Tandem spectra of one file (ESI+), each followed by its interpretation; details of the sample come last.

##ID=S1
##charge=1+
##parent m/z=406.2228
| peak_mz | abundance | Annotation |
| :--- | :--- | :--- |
| 406.2238 | 100 | precursor |
| 206.0814 | 30 | C11H12NO3+ |
| 176.0708 | 27 | C10H10NO2+ |
| 174.0552 | 25 | C10H8NO2+ |
| 374.1968 | 23 | C21H28NO5+ (CH4O lost) |
| 238.1075 | 20 | C12H16NO4+ (C10H16O2 lost) |
| 148.0758 | 17 | C9H10NO+ |
| 101.0598 | 15 | C5H9O2+ |
| 314.1747 | 13 | C19H24NO3+ (C3H8O3 lost) |
| 178.0864 | 10 | C10H12NO2+ |
| 164.0706 | 10 | C9H10NO2+ |
| 236.0918 | 8 | C12H14NO4+ (C10H18O2 lost) |
| 204.0659 | 8 | C11H10NO3+ |
| 191.0579 | 7 | C10H9NO3+• |
| 342.1703 | 7 | C20H24NO4+ (C2H8O2 lost) |
| 150.0914 | 6 | C9H12NO+ |
| 208.0969 | 5 | C11H14NO3+ (C11H18O3 lost) |
| 93.0700 | 5 | C7H9+ |
| 95.0856 | 4 | C7H11+ |
| 79.0544 | 4 | C6H7+ |
| 149.0838 | 3 |  |
| 270.1491 | 3 | C17H20NO2+ (C5H12O4 lost) |
| 201.0789 | 3 |  |
| 134.0600 | 2 | C8H8NO+ |
| 192.0658 | 2 | C10H10NO3+ |
| 95.0492 | 2 | C6H7O+ |
| 91.0544 | 2 | C7H7+ |
| 214.0855 | 2 |  |
END
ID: Ion C22H32NO6+, likely [M+H]+ of C22H31NO6; structure open. Retention 8.0 min.

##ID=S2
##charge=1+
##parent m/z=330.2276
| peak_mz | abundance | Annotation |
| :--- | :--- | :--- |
| 91.0543 | 100 | C7H7+ |
| 285.1695 | 70 | C15H25O5+ (C2H7N lost) |
| 169.0863 | 61 | C9H13O3+ (C8H19NO2 lost) |
| 87.0444 | 37 | C4H7O2+ |
| 277.1438 | 29 |  |
| 295.1539 | 28 |  |
| 281.1020 | 28 |  |
| 109.0650 | 24 | C7H9O+ |
| 107.0704 | 24 | C4H11O3+ |
| 235.0967 | 22 |  |
| 221.0808 | 20 |  |
| 193.0864 | 20 |  |
| 166.0862 | 19 | C9H12NO2+ (C8H20O3 lost) |
| 161.0959 | 18 | C11H13O+ (C6H19NO4 lost) |
| 217.1229 | 18 | C14H17O2+ (C3H15NO3 lost) |
| 295.1208 | 14 |  |
| 175.0976 | 13 | C8H15O4+ (C9H17NO lost) |
| 119.0857 | 12 | C9H11+ |
| 254.1290 | 11 |  |
| 175.0755 | 11 | C11H11O2+ (C6H21NO3 lost) |
| 313.1642 | 10 |  |
| 313.1291 | 10 |  |
| 95.0495 | 10 | C6H7O+ |
| 245.1178 | 10 |  |
| 239.0916 | 9 |  |
| 151.0758 | 9 | C9H11O2+ (C8H21NO3 lost) |
| 235.1328 | 9 | C14H19O3+ (C3H13NO2 lost) |
| 263.1272 | 9 |  |
END
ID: Tentative composition C17H32NO5+. Retention 6.2 min.
Candidates for C17H28O5 [M+NH4]+, with the chance of each: Arteether, CCOC1OC2OC3(C)CCC4C(C)CCC(C1C)C24OO3 0.21 | other 0.79

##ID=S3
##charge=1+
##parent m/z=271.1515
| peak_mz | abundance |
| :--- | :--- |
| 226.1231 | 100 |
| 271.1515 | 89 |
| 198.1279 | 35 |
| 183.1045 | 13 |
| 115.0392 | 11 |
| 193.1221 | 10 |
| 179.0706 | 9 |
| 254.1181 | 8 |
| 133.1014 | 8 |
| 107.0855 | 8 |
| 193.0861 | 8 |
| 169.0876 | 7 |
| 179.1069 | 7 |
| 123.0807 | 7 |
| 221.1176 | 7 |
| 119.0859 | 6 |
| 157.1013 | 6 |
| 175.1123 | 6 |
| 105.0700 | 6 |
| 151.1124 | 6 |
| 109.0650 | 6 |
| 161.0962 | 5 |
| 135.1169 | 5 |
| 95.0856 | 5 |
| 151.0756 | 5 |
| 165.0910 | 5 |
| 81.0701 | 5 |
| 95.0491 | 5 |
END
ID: By mass alone: 157.1013 C12H13+, 135.1169 C10H15+, 133.1014 C10H13+, 119.0859 C9H11+, 107.0855 C8H11+, 105.0700 C8H9+, 95.0856 C7H11+. Formula: undetermined. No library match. Retention 6.8 min.

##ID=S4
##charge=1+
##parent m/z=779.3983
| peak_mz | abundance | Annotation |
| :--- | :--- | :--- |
| 277.1547 | 100 | C15H21N2O3+ |
| 503.2509 | 66 | C25H35N4O7+ |
| 197.1288 | 66 | C10H17N2O2+ |
| 261.1238 | 63 | C14H17N2O3+ |
| 169.1339 | 60 | C9H17N2O+ |
| 233.1284 | 52 | C13H17N2O2+ |
| 136.0756 | 52 | C8H10NO+ |
| 402.2025 | 39 | C21H28N3O5+ |
| 342.1811 | 38 | C19H24N3O3+ |
| 340.1874 | 37 | C16H26N3O5+ |
| 779.4070 | 36 | precursor |
| 195.1133 | 35 | C10H15N2O2+ |
| 180.1024 | 32 | C10H14NO2+ |
| 475.2548 | 21 |  |
| 360.1930 | 19 | C19H26N3O4+ |
| 120.0812 | 7 | C8H10N+ |
| 223.1081 | 7 | C11H15N2O3+ |
| 116.0705 | 7 | C5H10NO2+ |
| 420.2147 | 7 |  |
| 279.1353 | 6 |  |
| 314.1861 | 6 | C18H24N3O2+ |
| 307.1295 | 5 |  |
| 181.0981 | 5 | C9H13N2O2+ |
| 313.8194 | 4 |  |
| 291.1330 | 4 |  |
END
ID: Tentative composition C40H55N6O10+. Retention 6.4 min.

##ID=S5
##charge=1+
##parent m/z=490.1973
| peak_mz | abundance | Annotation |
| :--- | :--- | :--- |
| 162.0552 | 100 | C9H8NO2+ |
| 329.1491 | 26 | C18H21N2O4+ (C9H7NO2 lost) |
| 245.0924 | 12 | C13H13N2O3+ |
| 458.1912 | 12 |  |
| 149.0599 | 11 | C9H9O2+ |
| 87.0442 | 10 | C4H7O2+ |
| 182.0813 | 8 | C9H12NO3+ |
| 277.1188 | 7 | C14H17N2O4+ |
| 403.1467 | 6 |  |
| 398.1693 | 6 |  |
END
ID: Tentative composition C27H28N3O6+. Retention 7.9 min.

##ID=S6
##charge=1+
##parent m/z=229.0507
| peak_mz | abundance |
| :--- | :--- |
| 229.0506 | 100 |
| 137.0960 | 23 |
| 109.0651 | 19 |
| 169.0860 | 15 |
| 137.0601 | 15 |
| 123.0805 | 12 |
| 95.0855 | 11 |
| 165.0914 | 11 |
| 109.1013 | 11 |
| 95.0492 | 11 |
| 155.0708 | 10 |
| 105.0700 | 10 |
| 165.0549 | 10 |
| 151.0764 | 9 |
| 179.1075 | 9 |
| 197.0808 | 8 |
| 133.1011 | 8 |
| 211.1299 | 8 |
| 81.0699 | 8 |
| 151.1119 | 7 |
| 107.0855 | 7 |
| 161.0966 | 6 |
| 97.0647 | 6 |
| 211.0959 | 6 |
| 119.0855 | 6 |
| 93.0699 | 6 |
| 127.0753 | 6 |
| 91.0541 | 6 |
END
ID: By mass alone: 155.0708 C8H11O3+, 91.0541 C7H7+. Formula: undetermined. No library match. Retention 6.1 min.

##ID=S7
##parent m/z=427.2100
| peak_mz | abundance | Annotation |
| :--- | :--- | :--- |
| 117.0910 | 100 | C6H13O2+ |
| 279.1348 | 97 | C17H20NaO2+ (C6H12O4 lost) |
| 335.1589 | 82 |  |
| 427.2086 | 81 | precursor |
| 395.1801 | 80 |  |
| 367.2699 | 65 |  |
| 363.1533 | 44 |  |
| 175.1332 | 42 | C9H19O3+ |
| 303.1320 | 40 |  |
| 102.0552 | 40 |  |
| 367.1888 | 37 | C21H28NaO4+ (C2H4O2 lost) |
| 277.1191 | 28 | C17H18NaO2+ (C6H14O4 lost) |
| 117.0547 | 26 | C5H9O3+ |
| 251.1393 | 25 |  |
| 115.0757 | 21 | C6H11O2+ |
| 275.1378 | 20 |  |
| 317.1379 | 18 | C18H21O5+ (C5H11NaO lost) |
| 237.1248 | 18 | C15H18NaO+ (C8H14O5 lost) |
| 95.0491 | 17 | C6H7O+ |
| 331.1229 | 16 |  |
| 229.1226 | 15 | C15H17O2+ (C8H15NaO4 lost) |
| 331.1568 | 15 |  |
| 225.0922 | 14 | C15H13O2+ |
| 275.0909 | 13 | C15H15O5+ (C8H17NaO lost) |
| 395.1322 | 11 |  |
| 271.1329 | 9 | C17H19O3+ (C6H13NaO3 lost) |
| 123.0802 | 9 | C8H11O+ |
| 109.0649 | 9 | C7H9O+ |
END
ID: Tentative composition C23H32NaO6+. Retention 6.5 min.
Candidates for C23H32O6 [M+Na]+, with the chance of each: 16-Acetoxy-7alpha-methoxyroyleanone, COC1CC2C(C)(C)CCCC2(C)C2=C1C(O)=C(C(C)COC(C)=O)C(=O)C2=O 0.14 | other 0.86

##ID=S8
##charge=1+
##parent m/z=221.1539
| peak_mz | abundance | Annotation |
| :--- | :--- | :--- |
| 189.0548 | 100 |  |
| 133.1013 | 90 | C10H13+ (C4H8O2 lost) |
| 161.0963 | 84 | C11H13O+ (C3H8O lost) |
| 163.1120 | 71 | C11H15O+ (C3H6O lost) |
| 161.0601 | 68 |  |
| 221.1534 | 65 | precursor |
| 119.0857 | 58 | C9H11+ (C5H10O2 lost) |
| 105.0700 | 49 | C8H9+ (C6H12O2 lost) |
| 203.1435 | 47 | C14H19O+ (H2O lost) |
| 161.1326 | 39 | C12H17+ (C2H4O2 lost) |
| 147.0808 | 36 | C10H11O+ (C4H10O lost) |
| 175.1118 | 36 | C12H15O+ (C2H6O lost) |
| 207.0654 | 33 |  |
| 203.1066 | 28 |  |
| 175.1488 | 25 | C13H19+ (CH2O2 lost) |
| 203.0699 | 25 |  |
| 121.1014 | 23 | C9H13+ (C5H8O2 lost) |
| 133.0650 | 22 | C9H9O+ (C5H12O lost) |
| 145.1016 | 22 | C11H13+ (C3H8O2 lost) |
| 159.1171 | 22 | C12H15+ (C2H6O2 lost) |
| 137.0602 | 21 | C8H9O2+ (C6H12 lost) |
| 93.0700 | 20 | C7H9+ (C7H12O2 lost) |
| 179.1059 | 19 | C11H15O2+ (C3H6 lost) |
| 147.1166 | 19 | C11H15+ (C3H6O2 lost) |
| 143.0858 | 18 | C11H11+ (C3H10O2 lost) |
| 189.0901 | 18 |  |
| 107.0856 | 18 | C8H11+ (C6H10O2 lost) |
| 135.0803 | 17 | C9H11O+ (C5H10O lost) |
END
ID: Ion formula C14H21O2+; adduct and structure open. A better scan would help confirm this. Retention 7.0 min.

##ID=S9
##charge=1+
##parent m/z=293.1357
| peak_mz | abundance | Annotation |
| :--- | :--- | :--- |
| 293.1364 | 100 | precursor |
| 95.0493 | 19 | C6H7O+ (C8H15NaO4 lost) |
| 109.1013 | 17 | C8H13+ (C6H9NaO5 lost) |
| 275.2008 | 14 |  |
| 137.0961 | 13 | C9H13O+ (C5H9NaO4 lost) |
| 93.0701 | 10 | C7H9+ |
| 123.0805 | 10 | C8H11O+ (C6H11NaO4 lost) |
| 159.1174 | 8 | C12H15+ (C2H7NaO5 lost) |
| 119.0856 | 8 | C9H11+ (C5H11NaO5 lost) |
| 219.1386 | 7 | C14H19O2+ (H3NaO3 lost) |
| 95.0856 | 6 | C7H11+ (C7H11NaO5 lost) |
| 145.1012 | 6 | C11H13+ (C3H9NaO5 lost) |
| 157.1012 | 6 | C12H13+ (C2H9NaO5 lost) |
| 149.0963 | 6 | C10H13O+ (C4H9NaO4 lost) |
| 173.1325 | 5 | C13H17+ (CH5NaO5 lost) |
| 105.0701 | 5 | C8H9+ (C6H13NaO5 lost) |
| 201.1274 | 5 | C14H17O+ (H5NaO4 lost) |
| 161.0968 | 5 | C11H13O+ (C3H9NaO4 lost) |
| 181.1223 | 5 | C11H17O2+ (C3H5NaO3 lost) |
| 191.1429 | 5 | C13H19O+ (CH3NaO4 lost) |
| 133.1012 | 4 | C10H13+ (C4H9NaO5 lost) |
| 121.1010 | 4 | C9H13+ (C5H9NaO5 lost) |
| 131.0859 | 4 | C10H11+ (C4H11NaO5 lost) |
| 275.1651 | 4 |  |
| 107.0858 | 4 | C8H11+ (C6H11NaO5 lost) |
| 175.1121 | 4 | C12H15O+ (C2H7NaO4 lost) |
| 109.0649 | 4 | C7H9O+ (C7H13NaO4 lost) |
| 135.0807 | 4 | C9H11O+ (C5H11NaO4 lost) |
END
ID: Tentative composition C14H22NaO5+. Another ion of the same compound would help confirm this. Retention 8.0 min.

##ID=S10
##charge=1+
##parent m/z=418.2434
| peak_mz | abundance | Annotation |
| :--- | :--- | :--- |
| 418.2482 | 100 | precursor |
| 370.2747 | 84 |  |
| 306.2061 | 71 | C18H28NO3+ (C2H8O5 lost) |
| 164.1437 | 59 | C11H18N+ |
| 91.0545 | 31 | C7H7+ |
| 400.2874 | 27 |  |
| 162.1277 | 27 | C11H16N+ |
| 163.1357 | 24 | C11H17N+• |
| 117.0551 | 18 | C5H9O3+ |
| 386.2707 | 16 |  |
| 87.0441 | 16 | C4H7O2+ |
| 128.1070 | 14 |  |
| 121.0888 | 10 |  |
| 150.1281 | 10 | C10H16N+ |
| 112.1123 | 10 |  |
| 278.1754 | 9 |  |
| 131.0703 | 9 | C6H11O3+ |
| 109.0648 | 5 | C7H9O+ |
| 175.0970 | 5 | C8H15O4+ |
| 81.0702 | 5 | C6H9+ |
| 120.0810 | 4 |  |
| 95.0855 | 4 | C7H11+ |
| 145.1018 | 4 | C11H13+ |
| 309.1324 | 4 |  |
| 138.1284 | 4 |  |
| 117.0696 | 4 | C9H9+ |
| 382.1909 | 4 |  |
| 93.0702 | 4 | C7H9+ |
END
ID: Ion formula C20H36NO8+; adduct and structure open. A better scan would help confirm this. Retention 7.8 min.

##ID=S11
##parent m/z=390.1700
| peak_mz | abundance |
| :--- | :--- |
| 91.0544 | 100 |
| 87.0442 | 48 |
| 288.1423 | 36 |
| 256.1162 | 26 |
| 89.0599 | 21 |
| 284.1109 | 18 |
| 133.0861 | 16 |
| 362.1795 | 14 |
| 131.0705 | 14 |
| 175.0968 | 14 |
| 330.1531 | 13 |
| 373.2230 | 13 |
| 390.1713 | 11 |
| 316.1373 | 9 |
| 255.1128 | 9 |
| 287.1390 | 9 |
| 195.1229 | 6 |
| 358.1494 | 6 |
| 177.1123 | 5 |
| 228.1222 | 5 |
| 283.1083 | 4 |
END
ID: By mass alone: 133.0861 C6H13O3+, 131.0705 C6H11O3+, 91.0544 C7H7+, 89.0599 C4H9O2+, 87.0442 C4H7O2+. Formula: undetermined. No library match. Retention 6.6 min.

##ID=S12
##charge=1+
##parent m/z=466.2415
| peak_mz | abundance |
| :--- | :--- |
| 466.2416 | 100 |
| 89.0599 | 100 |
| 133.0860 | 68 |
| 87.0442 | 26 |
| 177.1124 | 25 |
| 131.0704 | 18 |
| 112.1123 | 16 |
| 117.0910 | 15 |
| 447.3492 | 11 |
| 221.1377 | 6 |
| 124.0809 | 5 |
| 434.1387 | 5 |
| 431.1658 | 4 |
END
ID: By mass alone: 133.0860 C6H13O3+, 131.0704 C6H11O3+, 117.0910 C6H13O2+, 112.1123 C7H14N+, 89.0599 C4H9O2+, 87.0442 C4H7O2+. Formula candidates: C22H37NNaO8+ (83% of fragment height). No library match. Retention 6.2 min.

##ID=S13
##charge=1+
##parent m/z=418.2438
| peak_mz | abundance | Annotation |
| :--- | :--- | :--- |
| 149.0599 | 100 | C9H9O2+ |
| 91.0543 | 44 | C7H7+ |
| 87.0443 | 13 | C4H7O2+ |
| 382.1915 | 10 |  |
| 133.0859 | 8 | C6H13O3+ |
| 89.0600 | 8 | C4H9O2+ |
| 105.0336 | 7 | C7H5O+ |
| 163.0756 | 7 | C10H11O2+ |
| 117.0547 | 5 | C5H9O3+ |
| 131.0702 | 4 | C6H11O3+ |
END
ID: Ion C20H36NO8+, likely [M+NH4]+ of C20H32O8; structure open. A better scan would help confirm this. Retention 7.1 min.
Candidates for C20H32O8 [M+NH4]+, with the chance of each: O=C(O)CCOCCOCCOCCOCCOCCOCc1ccccc1 0.21 | O=C(CCOCCOCCOCCOCCOCCO)OCc1ccccc1 0.12 | other 0.67

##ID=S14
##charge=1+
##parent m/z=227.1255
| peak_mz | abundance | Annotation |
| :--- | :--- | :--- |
| 227.1258 | 100 | precursor |
| 149.0963 | 53 | C10H13O+ (H7NaO3 lost) |
| 195.1018 | 49 |  |
| 121.1013 | 24 | C9H13+ (CH7NaO4 lost) |
| 107.0856 | 22 | C8H11+ (C2H9NaO4 lost) |
| 177.0912 | 20 |  |
| 83.0494 | 20 | C5H7O+ (C5H13NaO3 lost) |
| 167.1070 | 20 | C10H15O2+ (H5NaO2 lost) |
| 135.0806 | 18 | C9H11O+ (CH9NaO3 lost) |
| 123.0806 | 14 | C8H11O+ (C2H9NaO3 lost) |
| 133.1014 | 9 | C10H13+ (H7NaO4 lost) |
| 93.0700 | 9 | C7H9+ (C3H11NaO4 lost) |
| 163.1118 | 8 |  |
| 167.0706 | 7 |  |
| 181.1226 | 7 |  |
| 109.1011 | 6 | C8H13+ (C2H7NaO4 lost) |
| 95.0857 | 6 | C7H11+ (C3H9NaO4 lost) |
| 209.1170 | 6 |  |
| 153.0912 | 5 | C9H13O2+ (CH7NaO2 lost) |
| 109.0651 | 5 | C7H9O+ (C3H11NaO3 lost) |
| 121.0650 | 5 | C8H9O+ (C2H11NaO3 lost) |
| 163.0754 | 5 |  |
| 79.0545 | 5 | C6H7+ (C4H13NaO4 lost) |
| 131.0860 | 4 | C10H11+ (H9NaO4 lost) |
| 125.0962 | 4 | C8H13O+ (C2H7NaO3 lost) |
| 139.0760 | 4 | C8H11O2+ (C2H9NaO2 lost) |
| 81.0701 | 4 | C6H9+ (C4H11NaO4 lost) |
| 139.1115 | 4 | C9H15O+ (CH5NaO3 lost) |
END
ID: Tentative composition C10H20NaO4+. Retention 6.6 min.

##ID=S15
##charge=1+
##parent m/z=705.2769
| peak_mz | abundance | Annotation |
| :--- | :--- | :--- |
| 315.1338 | 100 | C17H19N2O4+ |
| 283.1072 | 82 | C16H15N2O3+ |
| 301.1173 | 24 | C16H17N2O4+ |
| 241.0976 | 24 | C14H13N2O2+ |
| 325.0830 | 19 | C17H13N2O5+ |
| 399.1197 | 15 | C20H19N2O7+ |
| 687.2595 | 14 |  |
| 673.2504 | 14 | C35H37N4O10+ (CH4O lost) |
| 227.1195 | 6 |  |
| 89.0596 | 6 | C4H9O2+ |
| 417.1290 | 6 | C20H21N2O8+ |
| 284.1157 | 5 |  |
| 226.1103 | 5 |  |
| 450.2022 | 5 | C25H28N3O5+ |
| 271.1085 | 5 | C15H15N2O3+ |
| 373.1414 | 5 | C19H21N2O6+ |
END
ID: Ion C36H41N4O11+, likely [M+H]+ of C36H40N4O11; structure open. Retention 7.6 min.

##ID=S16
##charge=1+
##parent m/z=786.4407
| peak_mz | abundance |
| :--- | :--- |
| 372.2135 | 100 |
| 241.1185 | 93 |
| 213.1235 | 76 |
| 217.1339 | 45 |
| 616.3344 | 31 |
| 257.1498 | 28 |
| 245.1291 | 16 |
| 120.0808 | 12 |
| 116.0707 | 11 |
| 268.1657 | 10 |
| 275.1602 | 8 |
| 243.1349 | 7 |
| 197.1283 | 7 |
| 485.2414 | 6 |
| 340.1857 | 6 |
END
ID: By mass alone: 120.0808 C8H10N+, 116.0707 C5H10NO2+. Formula: undetermined. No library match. Retention 6.4 min.

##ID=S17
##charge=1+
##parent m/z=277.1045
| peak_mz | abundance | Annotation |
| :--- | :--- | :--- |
| 277.1049 | 100 | precursor |
| 99.0807 | 33 | C6H11O+ (C7H7NaO4 lost) |
| 245.1539 | 19 |  |
| 157.1013 | 19 | C12H13+ (CH5NaO5 lost) |
| 85.0650 | 19 | C5H9O+ (C8H9NaO4 lost) |
| 131.0854 | 18 | C10H11+ (C3H7NaO5 lost) |
| 81.0701 | 17 | C6H9+ (C7H9NaO5 lost) |
| 119.0856 | 16 | C9H11+ (C4H7NaO5 lost) |
| 143.0855 | 16 | C11H11+ (C2H7NaO5 lost) |
| 199.1487 | 15 |  |
| 217.1217 | 14 |  |
| 93.0698 | 14 | C7H9+ (C6H9NaO5 lost) |
| 171.1174 | 14 |  |
| 227.1425 | 14 |  |
| 91.0543 | 13 | C7H7+ (C6H11NaO5 lost) |
| 79.0546 | 13 | C6H7+ (C7H11NaO5 lost) |
| 217.1588 | 13 |  |
| 161.0968 | 12 | C11H13O+ (C2H5NaO4 lost) |
| 95.0856 | 12 | C7H11+ (C6H7NaO5 lost) |
| 117.0700 | 12 | C9H9+ (C4H9NaO5 lost) |
| 133.1013 | 12 | C10H13+ (C3H5NaO5 lost) |
| 105.0697 | 12 | C8H9+ (C5H9NaO5 lost) |
| 121.1014 | 11 | C9H13+ (C4H5NaO5 lost) |
| 185.1333 | 11 |  |
| 145.1013 | 11 | C11H13+ (C2H5NaO5 lost) |
| 149.0958 | 11 | C10H13O+ (C3H5NaO4 lost) |
| 109.0650 | 10 | C7H9O+ (C6H9NaO4 lost) |
| 230.9573 | 10 |  |
END
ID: Tentative composition C13H18NaO5+. Retention 7.9 min.

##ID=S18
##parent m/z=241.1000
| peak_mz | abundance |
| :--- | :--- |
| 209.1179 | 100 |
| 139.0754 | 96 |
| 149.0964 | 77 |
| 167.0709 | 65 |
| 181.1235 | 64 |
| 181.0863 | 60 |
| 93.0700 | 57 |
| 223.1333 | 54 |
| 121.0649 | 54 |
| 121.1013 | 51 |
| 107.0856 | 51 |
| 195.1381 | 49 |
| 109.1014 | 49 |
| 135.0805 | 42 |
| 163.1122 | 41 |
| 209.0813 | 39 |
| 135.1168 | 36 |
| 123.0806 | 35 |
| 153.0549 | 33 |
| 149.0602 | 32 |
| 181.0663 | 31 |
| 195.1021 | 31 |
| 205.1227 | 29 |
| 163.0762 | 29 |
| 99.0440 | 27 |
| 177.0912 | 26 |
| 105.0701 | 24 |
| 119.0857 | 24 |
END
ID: Precursor loses HCl to 205.1227. By mass alone: 163.1122 C11H15O+, 149.0964 C10H13O+, 135.1168 C10H15+, 135.0805 C9H11O+, 123.0806 C8H11O+, 121.1013 C9H13+, 121.0649 C8H9O+, 119.0857 C9H11+, 109.1014 C8H13+, 107.0856 C8H11+, 105.0701 C8H9+, 99.0440 C5H7O2+, 93.0700 C7H9+. Formula: undetermined. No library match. Retention 7.3 min.

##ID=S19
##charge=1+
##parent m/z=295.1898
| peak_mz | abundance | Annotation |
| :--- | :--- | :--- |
| 179.0706 | 100 | C10H11O3+ (C7H16O lost) |
| 211.0963 | 89 | C11H15O4+ (C6H12 lost) |
| 133.1012 | 74 | C10H13+ (C7H14O4 lost) |
| 295.1871 | 57 |  |
| 175.1122 | 55 | C12H15O+ (C5H12O3 lost) |
| 151.0757 | 51 | C9H11O2+ (C8H16O2 lost) |
| 263.1266 | 48 |  |
| 277.1431 | 48 |  |
| 217.1229 | 48 | C14H17O2+ (C3H10O2 lost) |
| 131.0856 | 46 | C10H11+ (C7H16O4 lost) |
| 161.0964 | 44 | C11H13O+ (C6H14O3 lost) |
| 119.0857 | 43 | C9H11+ (C8H16O4 lost) |
| 143.0858 | 39 | C11H11+ (C6H16O4 lost) |
| 245.1544 | 38 | C16H21O2+ (CH6O2 lost) |
| 157.1008 | 36 | C12H13+ (C5H14O4 lost) |
| 235.1322 | 35 | C14H19O3+ (C3H8O lost) |
| 105.0701 | 34 | C8H9+ (C9H18O4 lost) |
| 227.1439 | 33 | C16H19O+ (CH8O3 lost) |
| 81.0702 | 32 | C6H9+ |
| 91.0545 | 32 | C7H7+ |
| 175.0760 | 31 |  |
| 123.0806 | 30 | C8H11O+ (C9H16O3 lost) |
| 93.0702 | 30 | C7H9+ |
| 107.0858 | 29 | C8H11+ (C9H16O4 lost) |
| 95.0853 | 29 | C7H11+ |
| 207.0655 | 28 |  |
| 189.1282 | 28 | C13H17O+ (C4H10O3 lost) |
| 121.1013 | 28 | C9H13+ (C8H14O4 lost) |
END
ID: Ion C17H27O4+, likely [M+H]+ of C17H26O4; structure open. Retention 7.0 min.

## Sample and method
Organism or sample type: Pseudo-nitzschia delicatissima
Instrument: Q-Exactive
Preparation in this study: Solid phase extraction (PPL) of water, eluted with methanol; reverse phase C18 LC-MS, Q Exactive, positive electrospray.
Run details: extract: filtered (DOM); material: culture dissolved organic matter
Data set: Pseudonitzschia Metabolomes
